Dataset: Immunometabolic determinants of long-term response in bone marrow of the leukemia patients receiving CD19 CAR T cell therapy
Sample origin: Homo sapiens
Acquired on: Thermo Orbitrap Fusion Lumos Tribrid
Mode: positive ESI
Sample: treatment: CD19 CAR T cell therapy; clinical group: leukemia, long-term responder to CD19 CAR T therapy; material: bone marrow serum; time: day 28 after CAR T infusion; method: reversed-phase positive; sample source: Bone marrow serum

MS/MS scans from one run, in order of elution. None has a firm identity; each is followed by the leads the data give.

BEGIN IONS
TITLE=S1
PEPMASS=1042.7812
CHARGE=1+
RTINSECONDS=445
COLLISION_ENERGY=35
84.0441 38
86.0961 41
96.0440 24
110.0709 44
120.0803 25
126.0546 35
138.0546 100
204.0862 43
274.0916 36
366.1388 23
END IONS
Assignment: By mass alone: 138.0546 C7H8NO2+, 126.0546 C6H8NO2+, 120.0803 C8H10N+, 110.0709 C5H8N3+, 96.0440 C5H6NO+, 86.0961 C5H12N+, 84.0441 C4H6NO+. Formula: undetermined. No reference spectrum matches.

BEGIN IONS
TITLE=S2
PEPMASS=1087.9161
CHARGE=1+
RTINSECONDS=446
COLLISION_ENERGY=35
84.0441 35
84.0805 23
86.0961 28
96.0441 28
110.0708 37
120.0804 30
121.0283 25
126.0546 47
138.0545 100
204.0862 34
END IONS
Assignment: By mass alone: 138.0545 C7H8NO2+, 126.0546 C6H8NO2+, 120.0804 C8H10N+, 110.0708 C5H8N3+, 96.0441 C5H6NO+, 86.0961 C5H12N+, 84.0805 C5H10N+, 84.0441 C4H6NO+. Formula: undetermined. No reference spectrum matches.

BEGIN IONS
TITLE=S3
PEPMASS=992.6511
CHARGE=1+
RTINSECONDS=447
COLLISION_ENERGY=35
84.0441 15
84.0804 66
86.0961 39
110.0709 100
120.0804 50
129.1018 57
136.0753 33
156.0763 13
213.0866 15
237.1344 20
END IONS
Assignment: By mass alone: 156.0763 C6H10N3O2+, 136.0753 C8H10NO+, 129.1018 C6H13N2O+, 120.0804 C8H10N+, 110.0709 C5H8N3+, 86.0961 C5H12N+, 84.0804 C5H10N+, 84.0441 C4H6NO+. Formula: undetermined. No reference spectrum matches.

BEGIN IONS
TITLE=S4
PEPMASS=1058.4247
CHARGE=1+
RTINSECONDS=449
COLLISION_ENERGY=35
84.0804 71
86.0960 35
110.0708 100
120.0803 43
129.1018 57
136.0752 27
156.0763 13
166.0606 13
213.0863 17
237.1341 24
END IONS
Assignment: By mass alone: 156.0763 C6H10N3O2+, 136.0752 C8H10NO+, 129.1018 C6H13N2O+, 120.0803 C8H10N+, 110.0708 C5H8N3+, 86.0960 C5H12N+, 84.0804 C5H10N+. Formula: undetermined. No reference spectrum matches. The spectrum may be mixed.

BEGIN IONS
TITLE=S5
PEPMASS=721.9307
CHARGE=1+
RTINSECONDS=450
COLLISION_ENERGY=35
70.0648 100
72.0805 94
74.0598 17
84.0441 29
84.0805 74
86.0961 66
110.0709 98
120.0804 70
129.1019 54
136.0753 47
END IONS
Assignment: By mass alone: 136.0753 C8H10NO+, 129.1019 C6H13N2O+, 120.0804 C8H10N+, 110.0709 C5H8N3+, 86.0961 C5H12N+, 84.0805 C5H10N+, 84.0441 C4H6NO+, 74.0598 C3H8NO+, 72.0805 C4H10N+, 70.0648 C4H8N+. Formula: undetermined. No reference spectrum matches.

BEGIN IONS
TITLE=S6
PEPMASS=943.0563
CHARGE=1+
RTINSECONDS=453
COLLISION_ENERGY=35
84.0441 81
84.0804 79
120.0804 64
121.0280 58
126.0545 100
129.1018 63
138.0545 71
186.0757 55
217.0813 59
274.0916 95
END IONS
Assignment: By mass alone: 138.0545 C7H8NO2+, 129.1018 C6H13N2O+, 126.0545 C6H8NO2+, 120.0804 C8H10N+, 84.0804 C5H10N+, 84.0441 C4H6NO+. Formula: undetermined. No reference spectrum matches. The spectrum may be mixed.

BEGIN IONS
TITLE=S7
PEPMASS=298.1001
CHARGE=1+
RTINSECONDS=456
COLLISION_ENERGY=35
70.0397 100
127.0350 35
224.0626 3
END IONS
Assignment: Tentatively CC(C(=O)O)C(O)(Cn1cncn1)c1ccc(F)cc1F or a related isomer (C13H13F2N3O3, [M+H]+).
Ranked candidates for C13H13F2N3O3 [M+H]+: CC(C(=O)O)C(O)(Cn1cncn1)c1ccc(F)cc1F: 40%; CC(C(=O)O)C(O)(Cn1cncn1)c1cc(F)ccc1F (in silico): 6%; not listed: 54%
Peaks: m/z 127.0350 C7H5F2+

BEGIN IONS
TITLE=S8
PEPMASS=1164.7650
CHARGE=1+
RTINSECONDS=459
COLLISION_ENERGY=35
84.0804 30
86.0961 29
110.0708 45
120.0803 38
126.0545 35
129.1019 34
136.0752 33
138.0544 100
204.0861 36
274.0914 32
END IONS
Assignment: By mass alone: 138.0544 C7H8NO2+, 136.0752 C8H10NO+, 129.1019 C6H13N2O+, 126.0545 C6H8NO2+, 120.0803 C8H10N+, 110.0708 C5H8N3+, 86.0961 C5H12N+, 84.0804 C5H10N+. Formula: undetermined. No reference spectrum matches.

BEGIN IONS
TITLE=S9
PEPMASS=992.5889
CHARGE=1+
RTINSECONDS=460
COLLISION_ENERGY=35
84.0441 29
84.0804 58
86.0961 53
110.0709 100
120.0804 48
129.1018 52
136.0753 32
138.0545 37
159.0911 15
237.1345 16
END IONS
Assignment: By mass alone: 159.0911 C10H11N2+, 138.0545 C7H8NO2+, 136.0753 C8H10NO+, 129.1018 C6H13N2O+, 120.0804 C8H10N+, 110.0709 C5H8N3+, 86.0961 C5H12N+, 84.0804 C5H10N+, 84.0441 C4H6NO+. Formula: undetermined. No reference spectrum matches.

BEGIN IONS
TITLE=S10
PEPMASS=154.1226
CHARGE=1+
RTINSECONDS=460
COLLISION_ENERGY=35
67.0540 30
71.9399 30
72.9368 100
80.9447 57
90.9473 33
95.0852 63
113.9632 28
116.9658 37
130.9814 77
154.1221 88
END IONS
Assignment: Best ion formula, uncertain: C9H16NO+. Much of the strong signal is not assigned to this ion.

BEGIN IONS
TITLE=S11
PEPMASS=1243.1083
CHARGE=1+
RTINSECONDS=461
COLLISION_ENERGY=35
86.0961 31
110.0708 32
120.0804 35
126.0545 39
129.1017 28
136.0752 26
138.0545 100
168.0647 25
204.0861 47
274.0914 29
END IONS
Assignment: By mass alone: 168.0647 C8H10NO3+, 138.0545 C7H8NO2+, 136.0752 C8H10NO+, 129.1017 C6H13N2O+, 126.0545 C6H8NO2+, 120.0804 C8H10N+, 110.0708 C5H8N3+, 86.0961 C5H12N+. Formula: undetermined. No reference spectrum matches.

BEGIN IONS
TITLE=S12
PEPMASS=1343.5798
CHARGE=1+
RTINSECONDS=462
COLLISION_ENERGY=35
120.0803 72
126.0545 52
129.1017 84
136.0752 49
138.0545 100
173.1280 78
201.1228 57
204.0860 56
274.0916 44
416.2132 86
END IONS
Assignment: By mass alone: 173.1280 C8H17N2O2+, 138.0545 C7H8NO2+, 136.0752 C8H10NO+, 129.1017 C6H13N2O+, 126.0545 C6H8NO2+, 120.0803 C8H10N+. Formula: undetermined. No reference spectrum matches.

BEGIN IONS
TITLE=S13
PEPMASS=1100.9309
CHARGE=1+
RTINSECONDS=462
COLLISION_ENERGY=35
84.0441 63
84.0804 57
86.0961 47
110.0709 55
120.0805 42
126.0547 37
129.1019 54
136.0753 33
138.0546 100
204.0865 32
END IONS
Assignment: By mass alone: 138.0546 C7H8NO2+, 136.0753 C8H10NO+, 129.1019 C6H13N2O+, 126.0547 C6H8NO2+, 120.0805 C8H10N+, 110.0709 C5H8N3+, 86.0961 C5H12N+, 84.0804 C5H10N+, 84.0441 C4H6NO+. Formula: undetermined. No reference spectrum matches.

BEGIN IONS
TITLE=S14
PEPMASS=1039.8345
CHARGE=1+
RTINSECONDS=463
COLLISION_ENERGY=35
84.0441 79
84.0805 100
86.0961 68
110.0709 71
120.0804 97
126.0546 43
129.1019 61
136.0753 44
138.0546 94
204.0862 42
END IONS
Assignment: By mass alone: 138.0546 C7H8NO2+, 136.0753 C8H10NO+, 129.1019 C6H13N2O+, 126.0546 C6H8NO2+, 120.0804 C8H10N+, 110.0709 C5H8N3+, 86.0961 C5H12N+, 84.0805 C5H10N+, 84.0441 C4H6NO+. Formula: undetermined. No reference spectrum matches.

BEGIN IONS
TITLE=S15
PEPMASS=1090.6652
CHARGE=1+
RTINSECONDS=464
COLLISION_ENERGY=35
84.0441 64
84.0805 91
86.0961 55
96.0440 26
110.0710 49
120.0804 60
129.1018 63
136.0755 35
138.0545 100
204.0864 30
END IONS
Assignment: By mass alone: 138.0545 C7H8NO2+, 136.0755 C8H10NO+, 129.1018 C6H13N2O+, 120.0804 C8H10N+, 110.0710 C5H8N3+, 96.0440 C5H6NO+, 86.0961 C5H12N+, 84.0805 C5H10N+, 84.0441 C4H6NO+. Formula: undetermined. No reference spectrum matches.

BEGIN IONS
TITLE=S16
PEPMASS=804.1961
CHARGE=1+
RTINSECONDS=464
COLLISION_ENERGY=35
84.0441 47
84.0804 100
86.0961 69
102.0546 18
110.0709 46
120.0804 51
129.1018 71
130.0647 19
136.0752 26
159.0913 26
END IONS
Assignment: By mass alone: 159.0913 C10H11N2+, 136.0752 C8H10NO+, 130.0647 C9H8N+, 129.1018 C6H13N2O+, 120.0804 C8H10N+, 110.0709 C5H8N3+, 102.0546 C4H8NO2+, 86.0961 C5H12N+, 84.0804 C5H10N+, 84.0441 C4H6NO+. Formula: undetermined. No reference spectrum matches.

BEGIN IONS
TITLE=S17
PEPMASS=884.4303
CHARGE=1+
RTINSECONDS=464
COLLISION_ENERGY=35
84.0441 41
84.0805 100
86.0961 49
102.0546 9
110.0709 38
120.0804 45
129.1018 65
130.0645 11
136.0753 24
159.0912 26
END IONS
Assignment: Best ion formula, uncertain: C45H58N9O10+.
Peaks: m/z 159.0912 C10H11N2+; m/z 136.0753 C8H10NO+; m/z 130.0645 C9H8N+; m/z 129.1018 C6H13N2O+; m/z 120.0804 C8H10N+; m/z 110.0709 C5H8N3+; m/z 102.0546 C4H8NO2+; m/z 86.0961 C5H12N+; m/z 84.0805 C5H10N+; m/z 84.0441 C4H6NO+

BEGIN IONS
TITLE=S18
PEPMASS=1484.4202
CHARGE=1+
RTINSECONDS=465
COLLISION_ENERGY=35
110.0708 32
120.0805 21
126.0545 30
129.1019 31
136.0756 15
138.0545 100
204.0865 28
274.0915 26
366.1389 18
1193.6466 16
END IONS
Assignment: By mass alone: 138.0545 C7H8NO2+, 136.0756 C8H10NO+, 129.1019 C6H13N2O+, 126.0545 C6H8NO2+, 120.0805 C8H10N+, 110.0708 C5H8N3+. Formula: undetermined. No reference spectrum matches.

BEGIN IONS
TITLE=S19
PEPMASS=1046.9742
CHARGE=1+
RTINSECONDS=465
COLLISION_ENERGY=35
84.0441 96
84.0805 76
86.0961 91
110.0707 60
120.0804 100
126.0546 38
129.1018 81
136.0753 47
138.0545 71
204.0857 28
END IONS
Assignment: By mass alone: 138.0545 C7H8NO2+, 136.0753 C8H10NO+, 129.1018 C6H13N2O+, 126.0546 C6H8NO2+, 120.0804 C8H10N+, 110.0707 C5H8N3+, 86.0961 C5H12N+, 84.0805 C5H10N+, 84.0441 C4H6NO+. Formula: undetermined. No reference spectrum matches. The spectrum may be mixed.

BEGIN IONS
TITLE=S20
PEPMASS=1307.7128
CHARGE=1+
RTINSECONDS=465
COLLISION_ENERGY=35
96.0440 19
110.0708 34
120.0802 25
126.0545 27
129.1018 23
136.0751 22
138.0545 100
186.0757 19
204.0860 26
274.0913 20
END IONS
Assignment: By mass alone: 138.0545 C7H8NO2+, 136.0751 C8H10NO+, 129.1018 C6H13N2O+, 126.0545 C6H8NO2+, 120.0802 C8H10N+, 110.0708 C5H8N3+, 96.0440 C5H6NO+. Formula: undetermined. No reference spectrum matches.

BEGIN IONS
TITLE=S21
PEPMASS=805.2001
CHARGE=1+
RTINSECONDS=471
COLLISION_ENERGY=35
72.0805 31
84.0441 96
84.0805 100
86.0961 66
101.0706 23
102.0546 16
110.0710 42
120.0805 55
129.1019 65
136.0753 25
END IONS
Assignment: By mass alone: 136.0753 C8H10NO+, 129.1019 C6H13N2O+, 120.0805 C8H10N+, 110.0710 C5H8N3+, 102.0546 C4H8NO2+, 101.0706 C4H9N2O+, 86.0961 C5H12N+, 84.0805 C5H10N+, 84.0441 C4H6NO+, 72.0805 C4H10N+. Formula: undetermined. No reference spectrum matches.

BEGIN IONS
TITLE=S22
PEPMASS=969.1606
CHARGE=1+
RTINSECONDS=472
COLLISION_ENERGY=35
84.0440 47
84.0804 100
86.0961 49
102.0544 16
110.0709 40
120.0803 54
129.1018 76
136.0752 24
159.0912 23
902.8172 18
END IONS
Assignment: By mass alone: 159.0912 C10H11N2+, 136.0752 C8H10NO+, 129.1018 C6H13N2O+, 120.0803 C8H10N+, 110.0709 C5H8N3+, 102.0544 C4H8NO2+, 86.0961 C5H12N+, 84.0804 C5H10N+, 84.0440 C4H6NO+. Formula: undetermined. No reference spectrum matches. The spectrum may be mixed.

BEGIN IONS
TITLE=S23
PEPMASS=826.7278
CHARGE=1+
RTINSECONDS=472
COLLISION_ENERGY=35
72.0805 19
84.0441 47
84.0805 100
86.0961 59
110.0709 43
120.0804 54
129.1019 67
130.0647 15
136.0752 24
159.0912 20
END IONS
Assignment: By mass alone: 159.0912 C10H11N2+, 136.0752 C8H10NO+, 130.0647 C9H8N+, 129.1019 C6H13N2O+, 120.0804 C8H10N+, 110.0709 C5H8N3+, 86.0961 C5H12N+, 84.0805 C5H10N+, 84.0441 C4H6NO+, 72.0805 C4H10N+. Formula: undetermined. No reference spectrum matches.

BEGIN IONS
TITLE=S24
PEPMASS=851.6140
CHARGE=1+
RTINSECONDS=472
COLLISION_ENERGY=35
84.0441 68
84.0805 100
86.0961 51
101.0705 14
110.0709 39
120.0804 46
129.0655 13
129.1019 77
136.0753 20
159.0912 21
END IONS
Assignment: By mass alone: 159.0912 C10H11N2+, 136.0753 C8H10NO+, 129.1019 C6H13N2O+, 129.0655 C5H9N2O2+, 120.0804 C8H10N+, 110.0709 C5H8N3+, 101.0705 C4H9N2O+, 86.0961 C5H12N+, 84.0805 C5H10N+, 84.0441 C4H6NO+. Formula: undetermined. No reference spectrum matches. The spectrum may be mixed.

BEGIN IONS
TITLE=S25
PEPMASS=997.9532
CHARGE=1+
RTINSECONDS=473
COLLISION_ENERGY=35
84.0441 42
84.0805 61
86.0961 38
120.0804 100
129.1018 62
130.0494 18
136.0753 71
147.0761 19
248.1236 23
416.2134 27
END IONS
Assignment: By mass alone: 147.0761 C5H11N2O3+, 136.0753 C8H10NO+, 130.0494 C5H8NO3+, 129.1018 C6H13N2O+, 120.0804 C8H10N+, 86.0961 C5H12N+, 84.0805 C5H10N+, 84.0441 C4H6NO+. Formula: undetermined. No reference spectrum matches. The spectrum may be mixed.

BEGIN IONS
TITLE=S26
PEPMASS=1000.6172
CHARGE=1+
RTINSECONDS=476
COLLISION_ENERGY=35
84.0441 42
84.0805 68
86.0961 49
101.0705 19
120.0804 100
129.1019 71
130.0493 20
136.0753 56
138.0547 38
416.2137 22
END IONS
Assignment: By mass alone: 138.0547 C7H8NO2+, 136.0753 C8H10NO+, 130.0493 C5H8NO3+, 129.1019 C6H13N2O+, 120.0804 C8H10N+, 101.0705 C4H9N2O+, 86.0961 C5H12N+, 84.0805 C5H10N+, 84.0441 C4H6NO+. Formula: undetermined. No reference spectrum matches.

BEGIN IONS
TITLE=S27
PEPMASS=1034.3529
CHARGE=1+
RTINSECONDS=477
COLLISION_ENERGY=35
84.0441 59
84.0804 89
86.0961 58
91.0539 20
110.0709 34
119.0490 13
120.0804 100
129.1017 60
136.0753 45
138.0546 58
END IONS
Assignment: By mass alone: 138.0546 C7H8NO2+, 136.0753 C8H10NO+, 129.1017 C6H13N2O+, 120.0804 C8H10N+, 110.0709 C5H8N3+, 91.0539 C7H7+, 86.0961 C5H12N+, 84.0804 C5H10N+, 84.0441 C4H6NO+. Formula: undetermined. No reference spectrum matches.

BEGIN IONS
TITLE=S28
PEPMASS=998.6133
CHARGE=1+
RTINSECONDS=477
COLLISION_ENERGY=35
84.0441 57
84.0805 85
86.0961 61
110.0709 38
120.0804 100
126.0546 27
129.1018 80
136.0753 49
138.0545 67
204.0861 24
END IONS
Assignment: By mass alone: 138.0545 C7H8NO2+, 136.0753 C8H10NO+, 129.1018 C6H13N2O+, 126.0546 C6H8NO2+, 120.0804 C8H10N+, 110.0709 C5H8N3+, 86.0961 C5H12N+, 84.0805 C5H10N+, 84.0441 C4H6NO+. Formula: undetermined. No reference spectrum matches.

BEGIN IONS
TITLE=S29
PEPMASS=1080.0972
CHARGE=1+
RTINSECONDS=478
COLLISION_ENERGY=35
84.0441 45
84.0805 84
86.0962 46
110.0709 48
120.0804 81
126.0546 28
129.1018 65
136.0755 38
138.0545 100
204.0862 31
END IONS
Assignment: By mass alone: 138.0545 C7H8NO2+, 136.0755 C8H10NO+, 129.1018 C6H13N2O+, 126.0546 C6H8NO2+, 120.0804 C8H10N+, 110.0709 C5H8N3+, 86.0962 C5H12N+, 84.0805 C5H10N+, 84.0441 C4H6NO+. Formula: undetermined. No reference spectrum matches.

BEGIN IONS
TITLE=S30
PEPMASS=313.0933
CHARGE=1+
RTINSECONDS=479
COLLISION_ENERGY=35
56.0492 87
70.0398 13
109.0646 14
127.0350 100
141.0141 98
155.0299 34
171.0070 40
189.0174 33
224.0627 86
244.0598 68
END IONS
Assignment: Best ion formula, uncertain: C13H15F2N4OS+.
Ranked candidates for C13H14F2N4OS [M+H]+: CC(C(N)=S)C(O)(Cn1cncn1)c1cc(F)ccc1F: 39%; CC(C(N)=S)C(O)(Cn1cncn1)c1ccc(F)cc1F: 22%; not listed: 39%
Peaks: m/z 244.0598 C11H12F2NOS+; m/z 224.0627 C10H8F2N3O+; m/z 189.0174 C8H7F2OS+; m/z 171.0070 C8H5F2S+; m/z 155.0299 C8H5F2O+; m/z 141.0141 C7H3F2O+; m/z 127.0350 C7H5F2+; m/z 109.0646 C7H9O+; m/z 56.0492 C3H6N+
